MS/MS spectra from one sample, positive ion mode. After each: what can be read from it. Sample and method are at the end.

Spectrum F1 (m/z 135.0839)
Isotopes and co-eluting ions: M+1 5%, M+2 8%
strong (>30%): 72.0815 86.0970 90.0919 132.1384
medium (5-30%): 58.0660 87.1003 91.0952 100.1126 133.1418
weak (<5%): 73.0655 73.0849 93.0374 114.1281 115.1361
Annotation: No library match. No confident formula. Small ions: 72.0815 C4H10N+. Retention 7.3 min. Energy setting: 30.

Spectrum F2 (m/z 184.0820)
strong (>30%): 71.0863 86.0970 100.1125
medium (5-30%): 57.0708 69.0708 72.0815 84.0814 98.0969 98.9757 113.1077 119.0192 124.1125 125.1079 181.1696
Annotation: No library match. No confident formula. Small ions: 113.1077 C6H13N2+. The spectrum may be mixed. Retention 7.3 min. Energy setting: 30.

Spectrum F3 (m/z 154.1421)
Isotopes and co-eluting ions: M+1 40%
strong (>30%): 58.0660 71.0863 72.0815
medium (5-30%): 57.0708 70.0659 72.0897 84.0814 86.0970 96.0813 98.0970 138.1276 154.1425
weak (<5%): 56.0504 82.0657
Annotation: The ion is C9H17N2+. What was isolated is the M+1 isotope of that ion. Retention 7.3 min. Energy setting: 30.

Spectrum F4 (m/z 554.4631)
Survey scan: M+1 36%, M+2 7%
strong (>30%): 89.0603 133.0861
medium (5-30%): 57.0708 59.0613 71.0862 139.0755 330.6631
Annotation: [M+NH4]+ of C29H60O8; a weak lead is CCCCCCCCCCCCCCCOCCOCCOCCOCCOCCOCCOCCO or something close to it. Likely class: Organooxygen compounds. Retention 7.3 min. Energy setting: 30.
Structure candidates for C29H60O8 [M+NH4]+, most likely first: CCCCCCCCCCCCCCCOCCOCCOCCOCCOCCOCCOCCO 54% | CC(C)CCCC(C)CCCC(C)CCOCCOCCOCCOCCOCCOCCOCCO 4% | other 42%
Peaks: m/z 139.0755 C8H11O2+ | m/z 71.0862 C5H11+ | m/z 57.0708 C4H9+

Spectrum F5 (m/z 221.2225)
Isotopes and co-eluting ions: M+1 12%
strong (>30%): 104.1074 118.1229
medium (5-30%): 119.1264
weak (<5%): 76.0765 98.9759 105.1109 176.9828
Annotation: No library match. No confident formula. Small ions: 118.1229 C6H16NO+, 104.1074 C5H14NO+. Retention 7.3 min. Energy setting: 30.

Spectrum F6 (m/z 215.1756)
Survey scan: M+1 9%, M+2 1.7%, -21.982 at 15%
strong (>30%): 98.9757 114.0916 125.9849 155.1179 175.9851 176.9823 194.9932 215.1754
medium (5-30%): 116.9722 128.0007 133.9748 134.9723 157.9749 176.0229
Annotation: Tentative composition C11H23N2O2+. The call may need more than this one scan. Much of the strong signal is not assigned to this ion. Retention 7.3 min. Energy setting: 30.

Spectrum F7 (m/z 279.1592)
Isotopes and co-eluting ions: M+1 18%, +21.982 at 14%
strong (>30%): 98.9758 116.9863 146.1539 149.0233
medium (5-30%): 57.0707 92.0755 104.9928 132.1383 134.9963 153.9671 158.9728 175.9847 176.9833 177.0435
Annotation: The ion is C16H23O4+. Much of the strong signal is not assigned to this ion. Retention 7.3 min. Energy setting: 30.

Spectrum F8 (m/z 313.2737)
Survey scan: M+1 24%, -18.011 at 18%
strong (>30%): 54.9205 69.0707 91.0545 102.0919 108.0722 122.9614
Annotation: A weak lead: FA 18:1;O methyl ester, C19H36O3, [M+H]+. Much of the strong signal is not assigned to this ion. Retention 7.4 min. Energy setting: 30.

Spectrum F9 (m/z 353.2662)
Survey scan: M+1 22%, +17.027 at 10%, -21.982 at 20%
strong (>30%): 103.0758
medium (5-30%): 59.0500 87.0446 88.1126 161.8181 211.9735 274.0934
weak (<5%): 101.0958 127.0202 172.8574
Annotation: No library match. No confident formula. Small ions: 103.0758 C5H11O2+, 88.1126 C5H14N+, 87.0446 C4H7O2+, 59.0500 C3H7O+. Retention 7.4 min. Energy setting: 30.

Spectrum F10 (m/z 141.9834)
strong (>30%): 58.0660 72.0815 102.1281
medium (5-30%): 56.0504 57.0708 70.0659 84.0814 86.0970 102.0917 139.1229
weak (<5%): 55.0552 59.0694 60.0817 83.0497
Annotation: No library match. No confident formula. The spectrum may be mixed. Retention 7.4 min. Energy setting: 30.

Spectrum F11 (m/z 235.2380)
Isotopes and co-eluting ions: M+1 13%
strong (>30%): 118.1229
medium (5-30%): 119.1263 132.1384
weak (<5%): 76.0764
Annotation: Tentative composition C12H31N2O2+. The call may need more than this one scan. Retention 7.4 min. Energy setting: 30.
Peaks: m/z 132.1384 C7H18NO+ (loss of C5H13NO) | m/z 118.1229 C6H16NO+ (loss of C6H15NO)

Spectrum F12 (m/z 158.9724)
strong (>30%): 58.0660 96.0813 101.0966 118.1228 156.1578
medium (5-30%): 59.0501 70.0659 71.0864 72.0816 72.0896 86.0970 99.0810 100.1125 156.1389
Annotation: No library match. No confident formula. The spectrum may be mixed. Retention 7.4 min. Energy setting: 30.

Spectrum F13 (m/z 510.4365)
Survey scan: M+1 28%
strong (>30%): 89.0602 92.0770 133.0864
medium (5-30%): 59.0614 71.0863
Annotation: Likely formula C27H56O7 ([M+NH4]+, ion C27H60NO7+). Retention 7.4 min. Energy setting: 30.
Structure candidates for C27H56O7 [M+NH4]+, most likely first: CCCCCCCCCCCCCCCOCCOCCOCCOCCOCCOCCO 15% | CCCCCCCCCCOCCOCCOCCOCCOCCOCCOCCCCC 3% | CCCCCCCCCCCCCCCCOCC(CO)(CO)COCCOCCOCCO 3% | other 79%
Peaks: m/z 71.0863 C5H11+

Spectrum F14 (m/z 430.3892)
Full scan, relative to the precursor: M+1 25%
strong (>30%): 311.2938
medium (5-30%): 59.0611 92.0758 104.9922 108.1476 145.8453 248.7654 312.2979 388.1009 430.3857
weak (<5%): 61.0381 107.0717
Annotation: Tentative composition C25H52NO4+. This scan alone may not settle the call. Retention 7.4 min. Energy setting: 30.

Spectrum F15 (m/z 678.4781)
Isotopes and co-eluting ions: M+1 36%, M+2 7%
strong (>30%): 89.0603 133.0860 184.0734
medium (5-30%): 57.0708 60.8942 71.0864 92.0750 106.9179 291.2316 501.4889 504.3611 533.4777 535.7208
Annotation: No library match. No confident formula. Small ions: 89.0603 C4H9O2+, 71.0864 C5H11+. Retention 7.5 min. Energy setting: 30.

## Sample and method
Organism: Homo sapiens
Instrument: Thermo Q Exactive Orbitrap
Strain: mobilized peripheral blood CD34+ cells
Material: cultured cells
Sample: chromatography: Reversed phase; ACQUITY UPLC HSS T3 (150 x 2.1mm,1.8um); group: mPB-CD34+
Study: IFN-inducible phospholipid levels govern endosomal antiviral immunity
